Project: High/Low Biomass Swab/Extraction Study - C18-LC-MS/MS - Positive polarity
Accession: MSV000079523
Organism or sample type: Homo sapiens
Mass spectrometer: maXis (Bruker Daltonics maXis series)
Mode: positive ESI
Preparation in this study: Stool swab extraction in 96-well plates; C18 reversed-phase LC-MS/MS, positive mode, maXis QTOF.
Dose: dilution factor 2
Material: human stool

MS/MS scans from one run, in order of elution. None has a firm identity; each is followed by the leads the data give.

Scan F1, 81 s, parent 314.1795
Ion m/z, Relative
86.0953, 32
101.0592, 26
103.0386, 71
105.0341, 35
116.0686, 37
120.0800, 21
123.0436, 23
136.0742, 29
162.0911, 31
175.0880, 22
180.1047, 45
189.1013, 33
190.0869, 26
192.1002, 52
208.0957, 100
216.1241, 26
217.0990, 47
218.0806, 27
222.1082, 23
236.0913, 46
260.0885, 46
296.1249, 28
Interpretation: Small ions: 123.0436 C7H7O2+, 120.0800 C8H10N+, 103.0386 C4H7O3+, 101.0592 C5H9O2+. Commonly read as 120.0800 (phenylalanine immonium), though other structures fit.

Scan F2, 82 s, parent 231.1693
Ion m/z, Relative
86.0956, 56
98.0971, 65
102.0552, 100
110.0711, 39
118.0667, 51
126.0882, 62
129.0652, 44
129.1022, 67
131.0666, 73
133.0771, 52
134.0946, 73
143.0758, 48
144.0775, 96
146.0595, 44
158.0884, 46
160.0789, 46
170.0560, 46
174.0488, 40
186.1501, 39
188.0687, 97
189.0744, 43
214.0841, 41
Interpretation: Tentative composition C11H23N2O3+. Some main peaks are unassigned, so the spectrum may be mixed.

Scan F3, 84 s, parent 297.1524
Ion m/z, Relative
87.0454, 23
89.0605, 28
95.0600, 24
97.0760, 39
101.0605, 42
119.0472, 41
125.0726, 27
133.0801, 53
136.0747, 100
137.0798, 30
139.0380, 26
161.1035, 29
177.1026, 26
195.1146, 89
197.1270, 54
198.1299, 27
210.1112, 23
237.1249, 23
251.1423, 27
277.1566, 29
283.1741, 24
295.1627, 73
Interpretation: Small ions: 97.0760 C5H9N2+, 95.0600 C5H7N2+.

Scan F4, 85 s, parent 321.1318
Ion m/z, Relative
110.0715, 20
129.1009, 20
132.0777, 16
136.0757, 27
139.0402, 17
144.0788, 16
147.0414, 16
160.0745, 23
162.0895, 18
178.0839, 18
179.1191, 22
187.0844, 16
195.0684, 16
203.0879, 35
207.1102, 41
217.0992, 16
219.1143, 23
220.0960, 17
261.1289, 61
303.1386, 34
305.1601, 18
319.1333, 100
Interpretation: Small ions: 136.0757 C8H10NO+. Commonly read as 136.0757 (tyrosine immonium), though other structures fit.

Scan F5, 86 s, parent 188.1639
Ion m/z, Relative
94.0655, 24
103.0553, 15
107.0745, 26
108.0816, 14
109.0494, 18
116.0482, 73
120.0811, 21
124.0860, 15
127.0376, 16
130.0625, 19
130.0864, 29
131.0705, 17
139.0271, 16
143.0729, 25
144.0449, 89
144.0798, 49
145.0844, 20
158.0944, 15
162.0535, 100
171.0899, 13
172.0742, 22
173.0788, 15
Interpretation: Tentative composition C10H22NO2+. Some main peaks are unassigned, so the spectrum may be mixed.

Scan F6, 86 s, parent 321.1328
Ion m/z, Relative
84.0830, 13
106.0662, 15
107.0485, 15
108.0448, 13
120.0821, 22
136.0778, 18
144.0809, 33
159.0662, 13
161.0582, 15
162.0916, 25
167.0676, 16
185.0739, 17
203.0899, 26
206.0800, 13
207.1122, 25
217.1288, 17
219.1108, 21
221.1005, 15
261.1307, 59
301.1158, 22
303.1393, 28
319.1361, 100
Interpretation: Small ions: 144.0809 C10H10N+.

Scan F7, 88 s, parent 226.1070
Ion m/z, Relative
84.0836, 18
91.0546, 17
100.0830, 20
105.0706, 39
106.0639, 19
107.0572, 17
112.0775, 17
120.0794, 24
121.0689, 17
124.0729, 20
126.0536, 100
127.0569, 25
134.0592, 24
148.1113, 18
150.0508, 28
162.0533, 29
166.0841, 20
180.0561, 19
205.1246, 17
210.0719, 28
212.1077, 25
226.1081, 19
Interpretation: Tentative composition C11H16NO4+. Some main peaks are unassigned, so the spectrum may be mixed.

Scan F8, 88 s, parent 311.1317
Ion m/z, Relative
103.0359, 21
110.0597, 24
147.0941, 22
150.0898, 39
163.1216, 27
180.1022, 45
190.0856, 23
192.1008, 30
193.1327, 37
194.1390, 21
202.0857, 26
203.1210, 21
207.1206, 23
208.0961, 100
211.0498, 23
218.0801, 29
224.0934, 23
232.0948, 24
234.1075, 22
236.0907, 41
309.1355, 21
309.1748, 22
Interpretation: Small ions: 110.0597 C6H8NO+.

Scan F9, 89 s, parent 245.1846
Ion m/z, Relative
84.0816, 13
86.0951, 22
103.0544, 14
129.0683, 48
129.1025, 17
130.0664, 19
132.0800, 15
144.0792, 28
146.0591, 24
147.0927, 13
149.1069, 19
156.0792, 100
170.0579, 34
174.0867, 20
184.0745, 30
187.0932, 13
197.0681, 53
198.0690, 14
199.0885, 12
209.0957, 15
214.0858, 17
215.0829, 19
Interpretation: Small ions: 129.1025 C6H13N2O+.

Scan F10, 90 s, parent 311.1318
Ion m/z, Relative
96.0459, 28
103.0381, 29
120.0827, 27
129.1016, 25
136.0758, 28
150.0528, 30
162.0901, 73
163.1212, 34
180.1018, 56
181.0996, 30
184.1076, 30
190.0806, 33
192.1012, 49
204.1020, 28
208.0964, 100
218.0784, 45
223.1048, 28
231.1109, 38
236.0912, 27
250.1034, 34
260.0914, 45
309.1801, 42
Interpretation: Small ions: 129.1016 C6H13N2O+, 103.0381 C4H7O3+.

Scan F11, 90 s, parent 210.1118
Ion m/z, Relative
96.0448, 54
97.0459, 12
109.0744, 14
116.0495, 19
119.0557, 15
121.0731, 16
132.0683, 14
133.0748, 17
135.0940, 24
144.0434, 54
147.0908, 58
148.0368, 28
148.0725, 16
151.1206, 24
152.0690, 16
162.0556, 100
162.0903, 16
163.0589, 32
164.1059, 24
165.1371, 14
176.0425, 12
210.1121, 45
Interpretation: C11H16NO3+; most likely C11H15NO3 as [M+H]+. No structure assigned.

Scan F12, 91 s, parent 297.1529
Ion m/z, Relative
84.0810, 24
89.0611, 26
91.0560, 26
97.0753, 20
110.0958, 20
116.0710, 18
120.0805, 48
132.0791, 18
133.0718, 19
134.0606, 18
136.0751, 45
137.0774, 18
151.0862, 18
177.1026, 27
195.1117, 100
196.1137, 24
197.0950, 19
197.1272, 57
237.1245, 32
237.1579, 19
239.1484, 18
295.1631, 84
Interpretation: Small ions: 110.0958 C7H12N+, 97.0753 C5H9N2+, 84.0810 C5H10N+. Commonly read as 84.0810 (lysine or pipecolate immonium), though other structures fit.

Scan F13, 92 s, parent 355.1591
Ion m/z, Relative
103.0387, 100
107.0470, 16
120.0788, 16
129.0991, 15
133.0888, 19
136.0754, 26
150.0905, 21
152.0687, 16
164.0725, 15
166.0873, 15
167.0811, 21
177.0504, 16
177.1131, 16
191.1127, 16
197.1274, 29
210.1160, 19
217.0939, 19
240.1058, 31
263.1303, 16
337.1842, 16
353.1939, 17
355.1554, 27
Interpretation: Small ions: 167.0811 C8H11N2O2+, 136.0754 C8H10NO+, 103.0387 C4H7O3+. Commonly read as 136.0754 (tyrosine immonium), though other structures fit.

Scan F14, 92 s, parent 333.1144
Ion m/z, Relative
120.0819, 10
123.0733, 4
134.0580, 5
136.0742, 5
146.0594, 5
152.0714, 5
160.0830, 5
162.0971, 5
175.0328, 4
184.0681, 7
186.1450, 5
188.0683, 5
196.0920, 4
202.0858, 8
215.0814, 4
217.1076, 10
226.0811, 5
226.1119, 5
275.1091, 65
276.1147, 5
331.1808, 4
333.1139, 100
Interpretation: No confident match or formula.

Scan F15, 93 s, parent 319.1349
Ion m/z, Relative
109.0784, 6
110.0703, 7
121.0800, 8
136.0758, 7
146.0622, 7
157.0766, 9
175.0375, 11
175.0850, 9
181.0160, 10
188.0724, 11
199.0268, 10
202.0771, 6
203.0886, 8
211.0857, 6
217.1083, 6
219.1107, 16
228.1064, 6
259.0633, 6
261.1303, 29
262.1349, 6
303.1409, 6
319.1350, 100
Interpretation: Tentative composition C12H24NaO8+. This spectrum alone may not be enough to confirm it.

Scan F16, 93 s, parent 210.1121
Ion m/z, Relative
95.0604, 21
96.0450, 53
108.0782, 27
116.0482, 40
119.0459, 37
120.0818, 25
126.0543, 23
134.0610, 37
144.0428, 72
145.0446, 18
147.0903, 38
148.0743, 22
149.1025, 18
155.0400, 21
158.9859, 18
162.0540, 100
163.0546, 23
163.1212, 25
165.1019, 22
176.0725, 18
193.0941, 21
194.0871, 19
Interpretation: Tentative composition C11H16NO3+. Some main peaks are unassigned, so the spectrum may be mixed.

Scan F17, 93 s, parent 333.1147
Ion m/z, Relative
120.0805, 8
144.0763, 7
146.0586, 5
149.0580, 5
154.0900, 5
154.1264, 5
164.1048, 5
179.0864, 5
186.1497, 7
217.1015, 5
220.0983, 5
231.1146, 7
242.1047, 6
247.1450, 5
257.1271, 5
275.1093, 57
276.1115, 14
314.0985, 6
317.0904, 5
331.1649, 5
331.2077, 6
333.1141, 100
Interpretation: Small ions: 144.0763 C5H10N3O2+, 120.0805 C8H10N+.

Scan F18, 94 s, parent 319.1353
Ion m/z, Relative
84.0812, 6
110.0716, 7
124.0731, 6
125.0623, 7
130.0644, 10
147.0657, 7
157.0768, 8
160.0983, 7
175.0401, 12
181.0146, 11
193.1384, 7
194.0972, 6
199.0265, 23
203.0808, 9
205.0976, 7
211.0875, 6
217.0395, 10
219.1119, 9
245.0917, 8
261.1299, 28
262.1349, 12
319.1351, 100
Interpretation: Small ions: 130.0644 C9H8N+. Commonly read as 130.0644 (indole methylene), though other structures fit.

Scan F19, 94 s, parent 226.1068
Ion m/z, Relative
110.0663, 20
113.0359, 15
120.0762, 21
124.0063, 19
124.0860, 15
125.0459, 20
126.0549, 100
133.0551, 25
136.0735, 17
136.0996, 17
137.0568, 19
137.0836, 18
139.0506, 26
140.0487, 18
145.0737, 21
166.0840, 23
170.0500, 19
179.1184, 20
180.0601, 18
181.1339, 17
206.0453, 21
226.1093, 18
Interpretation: Tentative composition C11H16NO4+. Some main peaks are unassigned, so the spectrum may be mixed.

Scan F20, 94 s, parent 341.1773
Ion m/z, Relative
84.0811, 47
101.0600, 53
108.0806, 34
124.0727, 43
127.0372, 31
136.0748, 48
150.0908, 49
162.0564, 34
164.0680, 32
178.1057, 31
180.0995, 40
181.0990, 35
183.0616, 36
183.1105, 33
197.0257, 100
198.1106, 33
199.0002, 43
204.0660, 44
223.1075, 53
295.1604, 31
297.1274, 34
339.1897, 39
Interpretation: Small ions: 108.0806 C7H10N+, 101.0600 C5H9O2+, 84.0811 C5H10N+. Commonly read as 84.0811 (lysine or pipecolate immonium), though other structures fit.

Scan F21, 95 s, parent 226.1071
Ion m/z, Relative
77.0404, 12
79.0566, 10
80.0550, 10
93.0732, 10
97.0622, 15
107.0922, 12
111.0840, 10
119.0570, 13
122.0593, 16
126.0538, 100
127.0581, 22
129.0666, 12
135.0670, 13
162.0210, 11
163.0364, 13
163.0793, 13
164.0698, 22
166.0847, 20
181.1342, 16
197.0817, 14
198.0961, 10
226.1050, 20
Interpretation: Tentative composition C11H16NO4+.
Ranked candidates for C11H15NO4 [M+H]+: N-[4-(2,3-dihydroxypropoxy)phenyl]acetamide, CC(=O)Nc1ccc(OCC(O)CO)cc1, p=0.10; not listed, p=0.90
Peak assignments: 122.0593 = C7H8NO+; 126.0538 = C6H8NO2+; 135.0670 = C8H9NO+•; 164.0698 = C9H10NO2+ loss of C2H6O2; 166.0847 = C9H12NO2+ loss of C2H4O2; 226.1050 = C11H16NO4+ (precursor)

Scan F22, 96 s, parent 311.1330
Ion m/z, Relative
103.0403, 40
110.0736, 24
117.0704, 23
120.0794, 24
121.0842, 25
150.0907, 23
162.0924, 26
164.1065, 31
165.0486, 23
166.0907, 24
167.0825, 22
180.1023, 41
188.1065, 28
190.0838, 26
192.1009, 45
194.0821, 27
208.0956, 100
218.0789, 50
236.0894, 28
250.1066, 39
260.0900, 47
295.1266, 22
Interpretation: Small ions: 150.0907 C9H12NO+.
